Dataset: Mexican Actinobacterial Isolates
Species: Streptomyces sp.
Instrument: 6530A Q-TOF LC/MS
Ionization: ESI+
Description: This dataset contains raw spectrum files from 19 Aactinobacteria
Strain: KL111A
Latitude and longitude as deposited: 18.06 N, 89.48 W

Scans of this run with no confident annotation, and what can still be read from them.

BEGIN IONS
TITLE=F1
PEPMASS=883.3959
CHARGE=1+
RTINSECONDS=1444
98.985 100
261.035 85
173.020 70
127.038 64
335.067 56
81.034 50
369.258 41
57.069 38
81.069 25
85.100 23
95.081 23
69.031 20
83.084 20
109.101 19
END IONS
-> Small ions: 85.100 C6H13+, 83.084 C6H11+, 57.069 C4H9+.

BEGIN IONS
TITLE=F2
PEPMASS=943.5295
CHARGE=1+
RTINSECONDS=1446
71.052 100
85.028 89 C4H5O2+
229.162 37
119.086 32 C9H11+
95.084 32 C7H11+
163.143 31
423.376 28
61.028 28 C2H5O2+
121.102 25 C9H13+
379.334 22 C28H43+
141.018 17 C6H5O4+
203.182 16
81.071 13 C6H9+
83.048 12 C5H7O+
END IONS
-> Ion formula probably C48H79O18+. Confidence 0.80.

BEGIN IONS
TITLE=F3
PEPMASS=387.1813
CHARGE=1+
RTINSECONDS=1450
105.069 100 C8H9+
77.038 35 C6H5+
93.069 23 C7H9+
73.028 21 C3H5O2+
121.062 15
147.081 7 C10H11O+
END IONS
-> [M+H]+ of C22H26O6; best candidate, uncertain: Cc1ccc(C2OC3COC(c4ccc(C)cc4)OC3C(C(O)CO)O2)cc1. Confidence 0.61.
Chance of each structure for C22H26O6 [M+H]+: 0.61 Cc1ccc(C2OC3COC(c4ccc(C)cc4)OC3C(C(O)CO)O2)cc1 | 0.03 Cc1ccccc1C1OC2COC(c3ccccc3C)OC2C(C(O)CO)O1 | 0.36 something else

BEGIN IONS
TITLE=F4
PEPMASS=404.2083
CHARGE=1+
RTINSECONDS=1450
105.070 100 C8H9+
85.030 34 C4H5O2+
121.069 22
79.055 13 C6H7+
147.069 13
93.066 12
57.034 9 C3H5O+
121.147 5
94.984 4
397.975 3
84.057 3
69.977 3
END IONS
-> Ion C22H30NO6+, likely [M+NH4]+ of C22H26O6; structure open. This scan alone may not settle the call. Confidence 0.81.
Chance of each structure for C22H26O6 [M+NH4]+: 0.28 Cc1ccc(C2OC3COC(c4ccc(C)cc4)OC3C(C(O)CO)O2)cc1 | 0.09 Cc1ccc(C2OCC(C3OC(c4ccc(C)cc4)OC3C(O)CO)O2)cc1 | 0.08 Cc1ccc(C2OCC(C(O)C(O)C3COC(c4ccc(C)cc4)O3)O2)cc1 | 0.06 Cc1ccc(COC2OC3COC(c4ccc(C)cc4)OC3C(O)C2O)cc1 | 0.04 CC1(c2ccccc2)OC2COC(C)(c3ccccc3)OC2C(C(O)CO)O1 | 0.45 something else

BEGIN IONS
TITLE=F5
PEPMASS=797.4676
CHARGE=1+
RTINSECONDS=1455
141.018 100 C6H5O4+
109.101 68 C8H13+
95.086 55 C7H11+
121.099 50 C9H13+
185.130 48
203.174 47
221.195 46
147.117 45 C11H15+
57.071 36 C4H9+
423.355 36
165.122 33
215.122 33
135.115 31 C10H15+
95.013 27 C5H3O2+
END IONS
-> Ion formula probably C42H69O14+. Confidence 0.83.
Chance of each structure for C42H68O14 [M+H]+: 0.15 Soyasaponin III, CC1(C)CC(O)C2(C)CCC3(C)C(=CCC4C5(C)CCC(OC6OC(C(=O)O)C(O)C(O)C6OC6OC(CO)C(O)C(O)C6O)C(C)(CO)C5CCC43C)C2C1 | 0.85 something else

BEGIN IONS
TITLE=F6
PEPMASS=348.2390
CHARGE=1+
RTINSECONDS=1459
97.103 100
83.085 57 C6H11+
171.100 54 C9H15O3+
125.095 45 C8H13O+
55.058 45
81.071 34 C6H9+
143.105 17 C8H15O2+
139.069 7
END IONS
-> Ion formula probably C17H34NO6+. Confidence 0.77.

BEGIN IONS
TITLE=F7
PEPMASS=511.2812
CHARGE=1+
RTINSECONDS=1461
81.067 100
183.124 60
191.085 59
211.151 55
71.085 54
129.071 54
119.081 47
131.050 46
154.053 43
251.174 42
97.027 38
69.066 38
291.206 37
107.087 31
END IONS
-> Small ions: 107.087 C8H11+, 71.085 C5H11+.

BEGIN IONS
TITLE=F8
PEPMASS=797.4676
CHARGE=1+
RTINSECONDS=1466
141.016 100 C6H5O4+
151.115 56
179.177 55 C13H23+
219.210 49 C16H27+
91.039 48 C3H7O3+
423.369 44
121.101 41 C9H13+
95.087 39 C7H11+
121.065 38 C8H9O+
177.158 37
308.022 35
145.101 34 C11H13+
233.187 33 C16H25O+
159.112 32
END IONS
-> Ion formula probably C42H69O14+. Confidence 0.58.
Chance of each structure for C42H68O14 [M+H]+: 0.31 Soyasaponin III, CC1(C)CC(O)C2(C)CCC3(C)C(=CCC4C5(C)CCC(OC6OC(C(=O)O)C(O)C(O)C6OC6OC(CO)C(O)C(O)C6O)C(C)(CO)C5CCC43C)C2C1 | 0.05 CC1(C)CC2C3=CCC4C5(C)CCC(OC6OC(C(=O)O)C(O)C(O)C6OC6OC(CO)C(O)C(O)C6O)C(C)(CO)C5CCC4(C)C3(C)CCC2(C)CC1O | 0.04 CC1(C)CCC2(CO)C(O)CC3(C)C(=CCC4C5(C)CCC(OC6OC(C(=O)O)C(O)C(OC7OC(CO)C(O)C(O)C7O)C6O)C(C)(C)C5CCC43C)C2C1 | 0.60 something else
